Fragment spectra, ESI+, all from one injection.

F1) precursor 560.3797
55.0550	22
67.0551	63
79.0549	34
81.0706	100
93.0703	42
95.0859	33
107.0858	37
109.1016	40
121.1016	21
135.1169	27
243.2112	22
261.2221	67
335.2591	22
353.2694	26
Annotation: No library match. No confident formula. Small ions: 135.1169 C10H15+, 121.1016 C9H13+, 109.1016 C8H13+, 107.0858 C8H11+, 95.0859 C7H11+, 93.0703 C7H9+. Collision energy 27.5.

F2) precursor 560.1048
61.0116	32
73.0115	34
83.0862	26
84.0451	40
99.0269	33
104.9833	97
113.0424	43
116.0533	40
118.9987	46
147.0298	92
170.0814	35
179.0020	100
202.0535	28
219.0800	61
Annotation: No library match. No confident formula. Small ions: 170.0814 C8H12NO3+. Collision energy 27.5.

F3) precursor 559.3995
55.0552	32	C4H7+
67.0551	90	C5H7+
79.0550	100	C6H7+
81.0706	93	C6H9+
91.0549	64	C7H7+
93.0705	91	C7H9+
95.0861	63	C7H11+
105.0703	47	C8H9+
107.0860	35	C8H11+
119.0859	29	C9H11+
147.1170	37	C11H15+
281.1747	53	C16H25O4+
335.2583	33	C21H35O3+
541.3895	83	C34H53O5+ (H2O lost)
Annotation: Ion formula probably C34H55O6+. Collision energy 27.5.

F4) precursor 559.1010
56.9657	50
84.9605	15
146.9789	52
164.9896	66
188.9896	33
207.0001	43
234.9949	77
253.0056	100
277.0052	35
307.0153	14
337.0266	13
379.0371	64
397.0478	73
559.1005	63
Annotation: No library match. No confident formula. Mass differences fit C6H10O5 to 397.0478, C6H12O6 to 379.0371, C12H20O10 to 234.9949. Collision energy 27.5.

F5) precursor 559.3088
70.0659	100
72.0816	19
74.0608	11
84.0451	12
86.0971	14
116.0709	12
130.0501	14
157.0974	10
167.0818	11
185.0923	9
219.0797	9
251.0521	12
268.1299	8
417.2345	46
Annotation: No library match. No confident formula. Small ions: 167.0818 C8H11N2O2+, 157.0974 C7H13N2O2+, 130.0501 C5H8NO3+, 116.0709 C5H10NO2+. Collision energy 27.5.

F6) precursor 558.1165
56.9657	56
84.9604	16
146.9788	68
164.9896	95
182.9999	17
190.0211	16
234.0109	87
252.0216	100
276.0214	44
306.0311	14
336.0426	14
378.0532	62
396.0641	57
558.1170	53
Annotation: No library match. No confident formula. Mass differences fit C6H10O5 to 396.0641, C6H12O6 to 378.0532, C12H20O10 to 234.0109. Collision energy 27.5.

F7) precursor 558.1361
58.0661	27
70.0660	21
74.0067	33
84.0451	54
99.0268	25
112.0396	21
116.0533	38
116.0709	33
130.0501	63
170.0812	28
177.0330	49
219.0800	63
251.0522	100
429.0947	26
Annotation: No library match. No confident formula. Mass differences fit C5H7NO3 to 429.0947. Small ions: 170.0812 C8H12NO3+, 130.0501 C5H8NO3+, 116.0709 C5H10NO2+, 112.0396 C5H6NO2+. Collision energy 27.5.

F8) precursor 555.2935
57.0708	26	C4H9+
67.0551	11	C5H7+
69.0708	8	C5H9+
71.0864	21	C5H11+
81.0343	8	C5H5O+
81.0706	16	C6H9+
83.0863	9	C6H11+
85.1019	12	C6H13+
95.0862	19	C7H11+
98.9847	85	H4O4P+
109.1016	8	C8H13+
155.0105	100	C3H8O5P+
239.2370	9	C16H31O+
313.2738	65	C19H37O3+
Annotation: Probably LPI 16:0, C25H49O12P, as [M+H-H2O]+. Collision energy 27.5.

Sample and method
Study organism: Allium macrostemon
Mass spectrometer: Q Exactive
Project: Reference metabolome of Allium macrostemon, several tissues, redundant spectra removed
